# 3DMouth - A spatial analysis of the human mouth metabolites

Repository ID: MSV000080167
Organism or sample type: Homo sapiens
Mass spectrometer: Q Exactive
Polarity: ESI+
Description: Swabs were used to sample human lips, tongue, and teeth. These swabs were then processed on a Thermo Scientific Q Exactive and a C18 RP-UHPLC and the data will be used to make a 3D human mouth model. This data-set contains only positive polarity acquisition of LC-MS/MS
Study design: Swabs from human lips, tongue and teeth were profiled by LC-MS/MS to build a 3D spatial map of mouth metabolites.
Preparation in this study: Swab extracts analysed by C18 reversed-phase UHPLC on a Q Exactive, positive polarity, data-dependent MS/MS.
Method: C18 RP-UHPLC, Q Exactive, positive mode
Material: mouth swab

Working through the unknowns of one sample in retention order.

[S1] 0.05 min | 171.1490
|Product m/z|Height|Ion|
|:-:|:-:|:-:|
|171.1490|100|precursor|
|155.0702|26||
|129.0547|14||
|127.0769|3||
|111.0443|25||
|101.0600|10||
|89.0714|69|C3H9N2O+ (loss of C6H10)|
|85.0295|3||
|83.0860|10|C6H11+ (loss of C3H8N2O)|
|83.0497|11|C5H7O+ (loss of C4H12N2)|
Assignment: Ion formula probably C9H19N2O+.
Ranked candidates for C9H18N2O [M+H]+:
2-amino-N-cyclohexylpropanamide, CC(N)C(=O)NC1CCCCC1 (8%)
3-Cyclohexyl-1,1-dimethylurea, CN(C)C(=O)NC1CCCCC1 (6%)
other (86%)

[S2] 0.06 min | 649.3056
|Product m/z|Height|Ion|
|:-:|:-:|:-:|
|649.3049|23|precursor|
|605.2842|3||
|454.9305|2||
|431.7299|2||
|389.1850|3||
|261.1360|3||
|217.1067|28|C10H17O5+|
|173.0807|23|C8H13O4+|
|167.1685|2||
|158.8634|2||
|156.0751|8||
|155.0701|100||
|127.0763|2||
|111.0446|13|C6H7O2+|
|83.0501|3||
Assignment: Ion formula probably C30H49O15+.
Ranked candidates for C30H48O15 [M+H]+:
O=C1CCCCC(=O)OCCOCCOC(=O)CCCCC(=O)OCCOCCOC(=O)CCCCC(=O)OCCOCCO1 (in silico) (22%)
other (78%)

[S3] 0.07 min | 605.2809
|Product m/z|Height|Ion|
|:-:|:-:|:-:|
|605.2870|19|precursor|
|402.1839|5||
|350.8408|5||
|285.7945|5||
|218.1118|6||
|217.1066|56|C10H17O5+|
|173.0809|61|C8H13O4+|
|156.0750|6||
|155.0700|100||
|129.0563|5|C6H9O3+|
|111.0454|22|C6H7O2+|
|83.0506|6|C5H7O+|
Assignment: C28H45O14+; most likely C28H44O14 as [M+H]+. No structure assigned.

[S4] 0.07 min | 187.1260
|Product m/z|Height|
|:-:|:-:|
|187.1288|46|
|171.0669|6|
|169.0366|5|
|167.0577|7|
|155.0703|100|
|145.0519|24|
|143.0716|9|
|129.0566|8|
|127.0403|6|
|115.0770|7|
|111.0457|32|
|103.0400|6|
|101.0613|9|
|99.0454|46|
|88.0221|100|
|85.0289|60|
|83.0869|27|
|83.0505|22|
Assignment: Reads as inorganic or metal-containing ion. A better scan would help confirm this.

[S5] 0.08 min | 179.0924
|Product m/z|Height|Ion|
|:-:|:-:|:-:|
|179.0925|22|precursor|
|161.0837|3||
|138.0874|8||
|137.0821|100|C6H9N4+ (loss of C2H2O)|
|120.0562|4||
|95.0608|28|C5H7N2+ (loss of C3H4N2O)|
Assignment: C8H11N4O+; most likely C8H10N4O as [M+H]+. No structure assigned.

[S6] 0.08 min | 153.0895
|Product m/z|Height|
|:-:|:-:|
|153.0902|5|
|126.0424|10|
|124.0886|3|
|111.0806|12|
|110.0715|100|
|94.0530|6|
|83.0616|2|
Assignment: C9H13O2+; most likely C9H12O2 as [M+H]+. No structure assigned.

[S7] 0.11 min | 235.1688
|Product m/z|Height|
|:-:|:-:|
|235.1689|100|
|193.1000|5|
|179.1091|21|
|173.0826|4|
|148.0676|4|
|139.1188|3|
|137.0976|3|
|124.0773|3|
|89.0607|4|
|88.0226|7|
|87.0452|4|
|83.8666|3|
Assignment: The ion is C15H23O2+. A better scan would help confirm this.

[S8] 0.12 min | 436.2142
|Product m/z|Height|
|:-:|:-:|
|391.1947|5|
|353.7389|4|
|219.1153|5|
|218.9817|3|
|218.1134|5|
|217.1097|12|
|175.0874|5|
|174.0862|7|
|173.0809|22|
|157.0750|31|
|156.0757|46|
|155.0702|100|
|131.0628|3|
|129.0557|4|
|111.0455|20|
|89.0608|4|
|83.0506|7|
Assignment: Probably not a sample metabolite as such: magnesium adduct ion, MgC16H34N3O9+.

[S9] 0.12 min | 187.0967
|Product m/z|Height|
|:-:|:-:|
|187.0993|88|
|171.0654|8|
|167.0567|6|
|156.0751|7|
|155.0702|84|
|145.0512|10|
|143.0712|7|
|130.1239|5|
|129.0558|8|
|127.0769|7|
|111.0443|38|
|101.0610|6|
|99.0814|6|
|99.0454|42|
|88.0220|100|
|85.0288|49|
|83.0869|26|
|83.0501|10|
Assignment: Fragments with one fitting formula: 129.0558 C6H9O3+, 127.0769 C7H11O2+, 101.0610 C5H9O2+, 99.0814 C6H11O+, 99.0454 C5H7O2+, 85.0288 C4H5O2+, 83.0869 C6H11+, 83.0501 C5H7O+.

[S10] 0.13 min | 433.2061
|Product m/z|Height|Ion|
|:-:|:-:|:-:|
|433.2062|38|precursor|
|390.1832|2||
|389.1798|9|C18H29O9+ (loss of C2H4O)|
|261.1330|2||
|218.1098|2||
|217.1068|16|C10H17O5+|
|199.0963|2||
|174.0840|2||
|173.0806|22|C8H13O4+|
|156.0734|10||
|155.0700|100||
|129.0546|4||
|127.0753|5|C7H11O2+|
|111.0442|14|C6H7O2+|
|101.0599|2||
|83.0496|6|C5H7O+|
Assignment: [M+H]+ of C20H32O10; best candidate, uncertain: 1,4,7,14,17,20-hexaoxacyclohexacosane-8,13,21,26-tetrone, O=C1CCCCC(=O)OCCOCCOC(=O)CCCCC(=O)OCCOCCO1. Likely class: Carboxylic acids and derivatives.
Ranked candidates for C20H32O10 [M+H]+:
1,4,7,14,17,20-hexaoxacyclohexacosane-8,13,21,26-tetrone, O=C1CCCCC(=O)OCCOCCOC(=O)CCCCC(=O)OCCOCCO1 (67%)
other (33%)

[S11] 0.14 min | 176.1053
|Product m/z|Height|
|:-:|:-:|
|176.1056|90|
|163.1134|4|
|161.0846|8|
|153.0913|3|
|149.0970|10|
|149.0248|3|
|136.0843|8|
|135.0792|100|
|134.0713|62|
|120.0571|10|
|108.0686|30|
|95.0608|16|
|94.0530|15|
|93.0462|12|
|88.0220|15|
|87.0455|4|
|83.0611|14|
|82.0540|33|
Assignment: Fragments with one fitting formula: 134.0713 C7H8N3+, 83.0611 C4H7N2+.

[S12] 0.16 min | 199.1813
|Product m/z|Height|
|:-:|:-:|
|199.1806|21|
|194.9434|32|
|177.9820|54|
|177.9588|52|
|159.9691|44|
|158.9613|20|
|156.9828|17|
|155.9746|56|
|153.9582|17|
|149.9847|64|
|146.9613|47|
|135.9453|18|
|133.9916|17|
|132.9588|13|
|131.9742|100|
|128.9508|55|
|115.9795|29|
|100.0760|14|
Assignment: Reads as inorganic or metal-containing ion.

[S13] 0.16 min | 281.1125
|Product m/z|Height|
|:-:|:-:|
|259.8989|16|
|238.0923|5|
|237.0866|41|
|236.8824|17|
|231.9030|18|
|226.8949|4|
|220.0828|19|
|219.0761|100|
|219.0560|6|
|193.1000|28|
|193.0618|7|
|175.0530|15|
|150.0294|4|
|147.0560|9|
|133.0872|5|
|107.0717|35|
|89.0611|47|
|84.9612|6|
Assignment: Tentative formulas, best first: C13H17N2O5+ 0.23. Fragments with one fitting formula: 107.0717 C4H11O3+, 89.0611 C4H9O2+.

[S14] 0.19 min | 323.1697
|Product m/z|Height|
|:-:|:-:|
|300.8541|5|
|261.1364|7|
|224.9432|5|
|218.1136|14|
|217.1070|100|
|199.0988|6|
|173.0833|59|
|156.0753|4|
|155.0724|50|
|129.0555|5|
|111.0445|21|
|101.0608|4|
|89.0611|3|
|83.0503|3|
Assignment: The ion is C14H27O8+.

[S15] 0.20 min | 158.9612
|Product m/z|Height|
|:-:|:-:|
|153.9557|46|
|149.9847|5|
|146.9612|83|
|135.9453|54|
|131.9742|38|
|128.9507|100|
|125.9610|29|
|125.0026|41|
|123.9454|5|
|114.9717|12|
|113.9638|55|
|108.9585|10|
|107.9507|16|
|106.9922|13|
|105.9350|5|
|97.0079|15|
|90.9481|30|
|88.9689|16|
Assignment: Reads as inorganic or metal-containing ion.

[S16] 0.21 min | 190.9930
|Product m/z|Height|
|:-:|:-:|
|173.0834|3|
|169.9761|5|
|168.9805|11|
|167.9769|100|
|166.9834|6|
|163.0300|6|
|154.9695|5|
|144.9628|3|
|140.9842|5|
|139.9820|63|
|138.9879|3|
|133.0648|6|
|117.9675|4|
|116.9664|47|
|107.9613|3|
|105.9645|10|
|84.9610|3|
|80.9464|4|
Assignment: Reads as inorganic or metal-containing ion.

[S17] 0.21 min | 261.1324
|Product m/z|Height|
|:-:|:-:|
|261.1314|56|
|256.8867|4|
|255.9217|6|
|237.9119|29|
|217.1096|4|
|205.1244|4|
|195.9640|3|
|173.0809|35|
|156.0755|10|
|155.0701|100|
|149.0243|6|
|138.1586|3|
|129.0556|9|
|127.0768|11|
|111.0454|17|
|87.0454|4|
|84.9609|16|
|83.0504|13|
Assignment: Probably not a sample metabolite as such: magnesium adduct ion, MgC12H19N3O2+.

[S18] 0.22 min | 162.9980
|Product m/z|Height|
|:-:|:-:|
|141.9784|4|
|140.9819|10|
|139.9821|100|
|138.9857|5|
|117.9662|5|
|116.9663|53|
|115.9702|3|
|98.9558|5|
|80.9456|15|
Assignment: Reads as inorganic or metal-containing ion.

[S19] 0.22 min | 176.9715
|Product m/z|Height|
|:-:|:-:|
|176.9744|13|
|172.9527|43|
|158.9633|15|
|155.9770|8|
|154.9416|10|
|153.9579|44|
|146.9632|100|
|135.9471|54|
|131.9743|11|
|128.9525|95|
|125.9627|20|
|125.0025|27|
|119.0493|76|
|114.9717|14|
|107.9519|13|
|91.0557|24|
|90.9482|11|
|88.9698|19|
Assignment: Reads as inorganic or metal-containing ion.

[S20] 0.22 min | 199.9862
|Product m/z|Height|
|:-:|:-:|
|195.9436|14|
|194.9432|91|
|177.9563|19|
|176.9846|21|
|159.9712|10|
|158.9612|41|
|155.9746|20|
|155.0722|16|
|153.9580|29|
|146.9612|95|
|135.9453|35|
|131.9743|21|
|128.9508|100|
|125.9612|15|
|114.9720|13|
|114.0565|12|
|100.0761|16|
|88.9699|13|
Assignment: Reads as inorganic or metal-containing ion.

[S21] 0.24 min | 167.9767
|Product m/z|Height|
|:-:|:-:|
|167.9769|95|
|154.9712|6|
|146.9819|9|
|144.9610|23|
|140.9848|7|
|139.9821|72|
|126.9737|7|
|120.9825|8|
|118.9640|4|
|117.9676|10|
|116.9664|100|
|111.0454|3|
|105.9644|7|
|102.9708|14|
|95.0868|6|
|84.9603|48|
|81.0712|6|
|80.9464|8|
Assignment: Reads as inorganic or metal-containing ion.

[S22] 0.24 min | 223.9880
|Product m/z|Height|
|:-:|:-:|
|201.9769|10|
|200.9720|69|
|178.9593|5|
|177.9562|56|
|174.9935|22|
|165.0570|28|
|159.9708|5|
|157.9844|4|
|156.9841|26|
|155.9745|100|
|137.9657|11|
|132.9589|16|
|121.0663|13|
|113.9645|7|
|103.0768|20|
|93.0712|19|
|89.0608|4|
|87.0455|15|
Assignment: Reads as inorganic or metal-containing ion.

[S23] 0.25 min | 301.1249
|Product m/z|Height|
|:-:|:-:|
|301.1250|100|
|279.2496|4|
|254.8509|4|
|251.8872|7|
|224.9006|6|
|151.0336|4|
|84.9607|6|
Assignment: Ion formula probably C12H22NaO7+. A better scan would help confirm this.

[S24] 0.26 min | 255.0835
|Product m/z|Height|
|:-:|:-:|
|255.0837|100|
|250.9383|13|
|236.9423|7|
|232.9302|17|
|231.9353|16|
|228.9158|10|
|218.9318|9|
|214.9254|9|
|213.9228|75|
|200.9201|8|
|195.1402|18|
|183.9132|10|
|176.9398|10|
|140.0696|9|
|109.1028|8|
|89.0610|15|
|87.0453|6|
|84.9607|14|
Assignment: Ion formula probably C10H16NaO6+. This ion alone may not settle the call. Some main peaks are unassigned, so the spectrum may be mixed.

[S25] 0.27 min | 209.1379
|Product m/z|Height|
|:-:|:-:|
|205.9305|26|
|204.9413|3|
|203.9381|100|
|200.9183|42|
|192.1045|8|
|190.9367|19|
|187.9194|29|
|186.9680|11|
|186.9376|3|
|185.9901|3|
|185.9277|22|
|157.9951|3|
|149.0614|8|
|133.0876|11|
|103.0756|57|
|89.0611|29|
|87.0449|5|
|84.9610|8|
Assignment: The ion is C9H21O5+. Some main peaks are unassigned, so the spectrum may be mixed.
